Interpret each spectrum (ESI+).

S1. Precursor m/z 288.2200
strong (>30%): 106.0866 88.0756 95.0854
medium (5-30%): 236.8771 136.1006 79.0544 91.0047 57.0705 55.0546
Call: Small ions: 95.0854 C7H11+, 88.0756 C4H10NO+, 79.0544 C6H7+, 55.0546 C4H7+. Retention 302 s.

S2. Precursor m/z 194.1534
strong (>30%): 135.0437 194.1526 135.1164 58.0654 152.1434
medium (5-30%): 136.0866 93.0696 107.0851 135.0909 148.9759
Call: Ion C12H20NO+, likely [M+H]+ of C12H19NO; structure open. Retention 708 s.

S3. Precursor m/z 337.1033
strong (>30%): 209.1320 [C16H17+] 227.1428 319.2402
medium (5-30%): 95.0853 [C7H11+] 81.0699 [C6H9+] 93.0699 [C7H9+] 107.0854 [C8H11+] 109.1009 [C8H13+]
weak (<5%): 69.0698 [C5H9+]
Call: Best ion formula, uncertain: C18H18NaO5+. Retention 217 s.

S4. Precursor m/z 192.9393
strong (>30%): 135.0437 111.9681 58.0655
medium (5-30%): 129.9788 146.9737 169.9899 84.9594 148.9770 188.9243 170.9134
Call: Reads as inorganic or metal-containing ion. Retention 726 s.

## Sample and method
Species: Mus musculus
MS platform: Q Exactive
Time: post stress
Sleep: ad libitum
Material: stool
Treatment: BBS (control)
Strain: C57BL/6N
Latitude and longitude as deposited: 42.06 N, 87.67 W
Method: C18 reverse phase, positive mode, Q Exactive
Extract: methanol-water (1:1)
Study: ONR Primary - Stool
